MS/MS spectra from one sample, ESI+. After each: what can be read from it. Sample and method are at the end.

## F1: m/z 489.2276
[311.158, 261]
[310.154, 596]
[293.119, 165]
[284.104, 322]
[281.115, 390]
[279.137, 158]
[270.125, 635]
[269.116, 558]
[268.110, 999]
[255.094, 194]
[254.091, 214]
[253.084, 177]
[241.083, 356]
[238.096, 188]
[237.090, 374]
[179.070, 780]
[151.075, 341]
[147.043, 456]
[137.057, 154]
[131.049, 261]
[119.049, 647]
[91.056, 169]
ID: Best ion formula, uncertain: C30H33O6+. Another ion of the same compound would help confirm this. Retention 465 s.

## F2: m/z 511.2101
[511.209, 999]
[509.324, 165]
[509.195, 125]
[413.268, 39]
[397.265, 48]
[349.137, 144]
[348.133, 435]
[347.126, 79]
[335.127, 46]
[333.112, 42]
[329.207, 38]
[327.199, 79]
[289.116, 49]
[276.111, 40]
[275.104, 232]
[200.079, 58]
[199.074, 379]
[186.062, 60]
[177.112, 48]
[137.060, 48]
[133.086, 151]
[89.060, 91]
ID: Best ion formula, uncertain: C30H32NaO6+. Retention 467 s.
Assigned peaks: 137.060 C8H9O2+; 199.074 C11H12NaO2+; 275.104 C17H16NaO2+; 333.112 C21H17O4+; 335.127 C19H20NaO4+; 347.126 C20H20NaO4+; 348.133 C20H21NaO4+•; 511.209 C30H32NaO6+ precursor
Chance of each structure for C30H32O6 [M+Na]+: C=CCc1ccc(OC2Cc3cc(CC=C)cc(OC)c3OC2c2ccc(O)c(OC)c2)c(OC)c1 28%; C=CCc1ccc(OCC2c3cc(CC=C)cc(OC)c3OC2c2ccc(O)c(OC)c2)c(OC)c1 4%; none of these 68%

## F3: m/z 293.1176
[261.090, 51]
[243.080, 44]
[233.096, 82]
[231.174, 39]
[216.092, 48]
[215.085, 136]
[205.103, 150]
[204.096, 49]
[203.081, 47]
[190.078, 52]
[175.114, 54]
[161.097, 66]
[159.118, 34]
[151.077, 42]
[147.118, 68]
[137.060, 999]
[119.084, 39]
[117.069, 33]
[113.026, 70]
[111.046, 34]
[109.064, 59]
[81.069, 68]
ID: Likely formula C19H16O3 ([M+H]+, ion C19H17O3+). Retention 401 s.
Assigned peaks: 81.069 C6H9+; 109.064 C7H9O+; 137.060 C8H9O2+; 161.097 C11H13O+; 233.096 C17H13O+ (loss of C2H4O2); 243.080 C18H11O+ (loss of CH6O2); 261.090 C18H13O2+ (loss of CH4O)

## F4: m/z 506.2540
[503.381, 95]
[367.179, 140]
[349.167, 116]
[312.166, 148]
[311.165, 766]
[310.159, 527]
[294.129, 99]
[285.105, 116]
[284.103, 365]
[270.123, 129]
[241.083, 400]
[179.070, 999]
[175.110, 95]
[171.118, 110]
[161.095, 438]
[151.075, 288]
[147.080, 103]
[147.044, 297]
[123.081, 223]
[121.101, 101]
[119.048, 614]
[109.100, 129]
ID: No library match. No confident formula. Small ions: 123.081 C8H11O+. Retention 484 s.

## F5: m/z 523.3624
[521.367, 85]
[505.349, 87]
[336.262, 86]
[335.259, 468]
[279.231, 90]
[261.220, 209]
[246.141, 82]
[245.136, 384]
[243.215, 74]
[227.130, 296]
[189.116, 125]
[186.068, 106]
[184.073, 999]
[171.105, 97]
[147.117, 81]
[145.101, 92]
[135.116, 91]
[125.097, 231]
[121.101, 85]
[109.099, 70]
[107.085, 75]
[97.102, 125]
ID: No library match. No confident formula. Small ions: 147.117 C11H15+, 145.101 C11H13+, 121.101 C9H13+. Retention 452 s.

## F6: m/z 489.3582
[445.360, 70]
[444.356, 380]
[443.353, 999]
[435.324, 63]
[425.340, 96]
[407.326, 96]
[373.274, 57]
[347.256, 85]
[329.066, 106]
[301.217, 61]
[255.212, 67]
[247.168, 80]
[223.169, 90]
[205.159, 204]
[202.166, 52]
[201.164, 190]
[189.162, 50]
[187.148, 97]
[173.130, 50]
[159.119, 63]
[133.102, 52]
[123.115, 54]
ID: Tentatively Asiatic Acid, CC1CCC2(C(=O)O)CCC3(C)C(=CCC4C5(C)CC(O)C(O)C(C)(CO)C5CCC43C)C2C1C or a related isomer (C30H48O5, [M+H]+). Retention 417 s.
Assigned peaks: 133.102 C10H13+; 187.148 C14H19+; 201.164 C15H21+; 205.159 C14H21O+; 223.169 C14H23O2+; 255.212 C19H27+; 301.217 C20H29O2+; 373.274 C24H37O3+; 443.353 C29H47O3+ (loss of CH2O2)
Chance of each structure for C30H48O5 [M+H]+: Asiatic Acid, CC1CCC2(C(=O)O)CCC3(C)C(=CCC4C5(C)CC(O)C(O)C(C)(CO)C5CCC43C)C2C1C 27%; bayogenin, CC1(C)CCC2(C(=O)O)CCC3(C)C(=CCC4C5(C)CC(O)C(O)C(C)(CO)C5CCC43C)C2C1 22%; euscaphic acid, CC1CCC2(C(=O)O)CCC3(C)C(=CCC4C5(C)CC(O)C(O)C(C)(C)C5CCC43C)C2C1(C)O 17%; CC1C(O)CC2(C(=O)O)CCC3(C)C(=CCC4C5(C)CC(O)C(O)C(C)(C)C5CCC43C)C2C1C 4%; none of these 30%

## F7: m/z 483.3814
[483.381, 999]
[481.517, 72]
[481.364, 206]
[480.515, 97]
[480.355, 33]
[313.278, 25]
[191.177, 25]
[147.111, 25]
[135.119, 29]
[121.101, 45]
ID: Best ion formula, uncertain: C30H52NaO3+. Retention 523 s.

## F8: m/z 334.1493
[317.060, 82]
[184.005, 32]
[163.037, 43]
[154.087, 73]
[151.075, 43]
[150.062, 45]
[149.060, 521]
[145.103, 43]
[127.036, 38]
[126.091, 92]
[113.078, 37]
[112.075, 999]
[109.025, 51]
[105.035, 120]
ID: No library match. No confident formula. Small ions: 126.091 C7H12NO+, 112.075 C6H10NO+. Retention 314 s.

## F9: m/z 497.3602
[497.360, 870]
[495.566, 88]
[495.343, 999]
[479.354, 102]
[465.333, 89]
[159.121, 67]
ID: Best ion formula, uncertain: C30H50NaO4+. Retention 496 s.

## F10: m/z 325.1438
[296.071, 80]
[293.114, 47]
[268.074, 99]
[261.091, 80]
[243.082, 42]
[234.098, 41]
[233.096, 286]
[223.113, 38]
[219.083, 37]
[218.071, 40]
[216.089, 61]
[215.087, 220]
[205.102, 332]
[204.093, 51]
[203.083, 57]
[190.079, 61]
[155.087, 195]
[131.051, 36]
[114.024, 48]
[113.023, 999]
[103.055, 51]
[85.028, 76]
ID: Likely formula C20H20O4 ([M+H]+, ion C20H21O4+). Retention 401 s.
Assigned peaks: 85.028 C4H5O2+; 103.055 C8H7+; 113.023 C5H5O3+; 155.087 C12H11+; 205.102 C16H13+; 233.096 C17H13O+ (loss of C3H8O3); 261.091 C18H13O2+ (loss of C2H8O2)
Chance of each structure for C20H20O4 [M+H]+: dimethyl 3,4-diphenylcyclobutane-1,2-dicarboxylate, COC(=O)C1C(C(=O)OC)C(c2ccccc2)C1c1ccccc1 43%; COC(=O)C=CC1(OC)OC(c2ccccc2)C1c1ccccc1 8%; dimethyl 2,4-diphenylcyclobutane-1,3-dicarboxylate, COC(=O)C1C(c2ccccc2)C(C(=O)OC)C1c1ccccc1 5%; none of these 44%

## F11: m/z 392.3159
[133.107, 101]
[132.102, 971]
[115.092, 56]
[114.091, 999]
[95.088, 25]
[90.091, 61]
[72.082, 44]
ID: Likely formula C24H41NO3 ([M+H]+, ion C24H42NO3+). Retention 502 s.
Assigned peaks: 72.082 C4H10N+; 90.091 C4H12NO+; 114.091 C6H12NO+; 132.102 C6H14NO2+

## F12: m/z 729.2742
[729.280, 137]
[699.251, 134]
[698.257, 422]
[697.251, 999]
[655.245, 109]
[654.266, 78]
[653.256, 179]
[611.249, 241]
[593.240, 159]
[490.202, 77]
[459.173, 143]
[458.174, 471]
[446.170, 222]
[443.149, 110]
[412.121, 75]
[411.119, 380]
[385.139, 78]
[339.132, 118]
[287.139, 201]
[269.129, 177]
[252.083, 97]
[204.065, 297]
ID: [M+H]+ of C38H40N4O11, probably Sao-PxB, C=CC1=C(C)C(=Cc2[nH]c(C3c4[nH]c(Cc5[nH]c(C=O)c(C)c5CCOC(=O)CC(=O)O)c(C)c4C(=O)C3C(=O)OC)c(CCC(=O)O)c2C)NC1=O. Likely class: Tetrapyrroles and derivatives. Retention 335 s.
Assigned peaks: 204.065 C11H10NO3+; 252.083 C7H14N3O7+; 269.129 C16H17N2O2+; 287.139 C16H19N2O3+; 339.132 C16H21NO7+•; 385.139 C20H21N2O6+; 411.119 C21H19N2O7+; 443.149 C27H23O6+; 446.170 C25H24N3O5+; 490.202 C32H28NO4+; 697.251 C37H37N4O10+ (loss of CH4O); 729.280 C38H41N4O11+ precursor
Chance of each structure for C38H40N4O11 [M+H]+: Sao-PxB, C=CC1=C(C)C(=Cc2[nH]c(C3c4[nH]c(Cc5[nH]c(C=O)c(C)c5CCOC(=O)CC(=O)O)c(C)c4C(=O)C3C(=O)OC)c(CCC(=O)O)c2C)NC1=O 75%; none of these 25%

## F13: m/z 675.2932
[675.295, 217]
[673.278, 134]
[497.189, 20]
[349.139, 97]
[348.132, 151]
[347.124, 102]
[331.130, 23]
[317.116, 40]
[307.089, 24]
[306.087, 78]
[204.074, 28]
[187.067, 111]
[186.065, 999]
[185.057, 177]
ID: [M+Na]+ of C40H44O8; best candidate, uncertain: C=CCc1ccc(OCC(Oc2ccc(CC=C)cc2OC)C(Oc2ccc(CC=C)cc2OC)c2ccc(O)c(OC)c2)c(OC)c1. Retention 518 s.
Assigned peaks: 185.057 C10H10NaO2+; 186.065 C10H11NaO2+•; 317.116 C19H18NaO3+; 675.295 C40H44NaO8+ precursor
Chance of each structure for C40H44O8 [M+Na]+: C=CCc1ccc(OCC(Oc2ccc(CC=C)cc2OC)C(Oc2ccc(CC=C)cc2OC)c2ccc(O)c(OC)c2)c(OC)c1 53%; CC=Cc1ccc(OC(C)C(Oc2ccc(C3Oc4c(OC)cc(C=CC)cc4C3C)cc2OC)c2ccc(O)c(OC)c2)c(OC)c1 (in silico) 3%; none of these 44%

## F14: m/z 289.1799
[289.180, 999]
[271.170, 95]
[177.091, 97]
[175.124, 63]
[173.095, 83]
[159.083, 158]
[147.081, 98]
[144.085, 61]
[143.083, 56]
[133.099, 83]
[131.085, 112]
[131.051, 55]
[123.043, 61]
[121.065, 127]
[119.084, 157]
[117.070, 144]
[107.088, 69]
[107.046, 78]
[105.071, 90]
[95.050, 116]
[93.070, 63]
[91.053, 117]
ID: Ion formula C18H25O3+; adduct and structure open. Retention 355 s.
Assigned peaks: 93.070 C7H9+; 95.050 C6H7O+; 105.071 C8H9+; 117.070 C9H9+; 121.065 C8H9O+; 131.085 C10H11+; 147.081 C10H11O+; 173.095 C12H13O+; 177.091 C11H13O2+; 271.170 C18H23O2+ (loss of H2O); 289.180 C18H25O3+ precursor

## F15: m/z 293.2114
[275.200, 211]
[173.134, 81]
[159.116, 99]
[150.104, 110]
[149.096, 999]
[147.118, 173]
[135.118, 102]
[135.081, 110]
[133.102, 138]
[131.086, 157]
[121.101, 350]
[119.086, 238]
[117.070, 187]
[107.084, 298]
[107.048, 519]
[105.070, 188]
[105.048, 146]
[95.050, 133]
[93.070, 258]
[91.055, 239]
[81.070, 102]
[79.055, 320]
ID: Likely formula C18H28O3 ([M+H]+, ion C18H29O3+). Retention 419 s.
Assigned peaks: 79.055 C6H7+; 81.070 C6H9+; 91.055 C7H7+; 93.070 C7H9+; 95.050 C6H7O+; 105.070 C8H9+; 117.070 C9H9+; 119.086 C9H11+; 121.101 C9H13+; 131.086 C10H11+; 133.102 C10H13+; 135.081 C9H11O+; 135.118 C10H15+; 147.118 C11H15+; 149.096 C10H13O+; 150.104 C10H14O+•; 159.116 C12H15+

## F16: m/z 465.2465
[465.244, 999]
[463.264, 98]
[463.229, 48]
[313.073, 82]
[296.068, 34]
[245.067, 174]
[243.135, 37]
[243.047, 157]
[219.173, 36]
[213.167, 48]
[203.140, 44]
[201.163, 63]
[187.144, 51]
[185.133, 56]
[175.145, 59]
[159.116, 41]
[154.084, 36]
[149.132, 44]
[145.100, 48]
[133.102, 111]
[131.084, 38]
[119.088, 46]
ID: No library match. No confident formula. Small ions: 149.132 C11H17+, 133.102 C10H13+. Retention 326 s.

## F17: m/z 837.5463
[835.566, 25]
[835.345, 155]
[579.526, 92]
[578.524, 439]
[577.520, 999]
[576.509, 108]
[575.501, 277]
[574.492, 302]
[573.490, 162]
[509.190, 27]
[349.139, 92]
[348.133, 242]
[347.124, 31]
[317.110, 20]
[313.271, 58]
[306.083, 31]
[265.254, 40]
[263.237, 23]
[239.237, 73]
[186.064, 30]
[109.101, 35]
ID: Best ion formula, uncertain: C46H79NO10P+. What was isolated is the M+1 isotope of that ion. Retention 540 s.

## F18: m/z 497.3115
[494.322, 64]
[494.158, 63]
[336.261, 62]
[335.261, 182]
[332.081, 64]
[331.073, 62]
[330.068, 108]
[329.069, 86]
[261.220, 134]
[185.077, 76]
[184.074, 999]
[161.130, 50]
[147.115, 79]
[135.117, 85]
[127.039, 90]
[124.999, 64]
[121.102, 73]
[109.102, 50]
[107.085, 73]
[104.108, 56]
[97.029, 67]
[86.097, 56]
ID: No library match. No confident formula. Small ions: 135.117 C10H15+, 127.039 C6H7O3+, 121.102 C9H13+, 86.097 C5H12N+. Retention 413 s.

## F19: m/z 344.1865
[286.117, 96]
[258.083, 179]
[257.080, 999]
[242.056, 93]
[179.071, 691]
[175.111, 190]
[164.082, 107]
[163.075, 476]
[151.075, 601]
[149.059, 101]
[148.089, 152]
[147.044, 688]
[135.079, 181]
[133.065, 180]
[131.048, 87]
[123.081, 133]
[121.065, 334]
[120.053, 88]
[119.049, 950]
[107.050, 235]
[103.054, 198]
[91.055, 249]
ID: Likely formula C20H22O4 ([M+NH4]+, ion C20H26NO4+). Retention 428 s.
Assigned peaks: 91.055 C7H7+; 103.054 C8H7+; 107.050 C7H7O+; 119.049 C8H7O+; 121.065 C8H9O+; 123.081 C8H11O+; 131.048 C9H7O+; 133.065 C9H9O+; 147.044 C9H7O2+; 148.089 C10H12O+•; 151.075 C9H11O2+; 163.075 C10H11O2+; 179.071 C10H11O3+
Chance of each structure for C20H22O4 [M+NH4]+: C=CCc1ccc(Oc2cc(CC=C)cc(OC)c2O)c(OC)c1 47%; none of these 53%

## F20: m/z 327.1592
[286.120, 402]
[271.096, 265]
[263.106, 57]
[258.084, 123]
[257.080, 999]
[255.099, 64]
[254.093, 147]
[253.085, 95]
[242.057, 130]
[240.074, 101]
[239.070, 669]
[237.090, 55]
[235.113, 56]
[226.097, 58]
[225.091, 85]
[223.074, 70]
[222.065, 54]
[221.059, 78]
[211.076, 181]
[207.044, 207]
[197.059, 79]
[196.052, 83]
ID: Likely formula C20H22O4 ([M+H]+, ion C20H23O4+). Retention 414 s.
Assigned peaks: 197.059 C13H9O2+; 211.076 C14H11O2+; 225.091 C15H13O2+; 235.113 C17H15O+ (loss of C3H8O3); 239.070 C15H11O3+ (loss of C5H12O); 242.057 C14H10O4+•; 254.093 C16H14O3+•; 257.080 C15H13O4+ (loss of C5H10); 263.106 C18H15O2+ (loss of C2H8O2); 271.096 C16H15O4+ (loss of C4H8); 286.120 C17H18O4+•
Chance of each structure for C20H22O4 [M+H]+: Dehydrodieugenol, C=CCc1cc(OC)c(O)c(-c2cc(CC=C)cc(OC)c2O)c1 30%; C=CCc1cc(-c2cccc(OC)c2O)c(O)c(OC)c1CC=C 6%; C=CCc1cc(OC)c(O)cc1-c1cc(O)c(OC)cc1CC=C 5%; C=CCc1cc(OC)c(O)c(-c2cc(CC=C)c(O)c(OC)c2)c1 4%; C=CCc1ccc(-c2ccc(CC=C)c(OC)c2O)c(O)c1OC 3%; none of these 52%

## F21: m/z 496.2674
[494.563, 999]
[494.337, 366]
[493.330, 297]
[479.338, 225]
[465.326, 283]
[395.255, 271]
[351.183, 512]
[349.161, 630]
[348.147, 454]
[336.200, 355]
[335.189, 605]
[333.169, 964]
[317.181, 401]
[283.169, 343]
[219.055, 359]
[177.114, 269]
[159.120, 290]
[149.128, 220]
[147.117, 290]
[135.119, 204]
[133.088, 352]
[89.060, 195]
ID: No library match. No confident formula. Small ions: 149.128 C6H17N2O2+, 147.117 C11H15+, 89.060 C4H9O2+. Retention 511 s.

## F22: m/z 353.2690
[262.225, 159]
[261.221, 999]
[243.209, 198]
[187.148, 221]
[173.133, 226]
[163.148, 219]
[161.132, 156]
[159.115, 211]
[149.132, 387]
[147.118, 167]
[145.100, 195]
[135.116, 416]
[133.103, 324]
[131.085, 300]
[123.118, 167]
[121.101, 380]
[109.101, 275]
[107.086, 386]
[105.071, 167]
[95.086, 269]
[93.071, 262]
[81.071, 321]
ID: Likely formula C21H36O4 ([M+H]+, ion C21H37O4+). Retention 466 s.
Assigned peaks: 93.071 C7H9+; 95.086 C7H11+; 105.071 C8H9+; 107.086 C8H11+; 109.101 C8H13+; 121.101 C9H13+; 131.085 C10H11+; 135.116 C10H15+; 145.100 C11H13+; 149.132 C11H17+; 161.132 C12H17+; 163.148 C12H19+; 173.133 C13H17+; 187.148 C14H19+

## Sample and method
Source given for the study: food metagenome
Mass spectrometer: maXis
Method: dilution 1x
Material: Simple truth organic basil leaves
Data set: GFOP - subsets - Qemistree
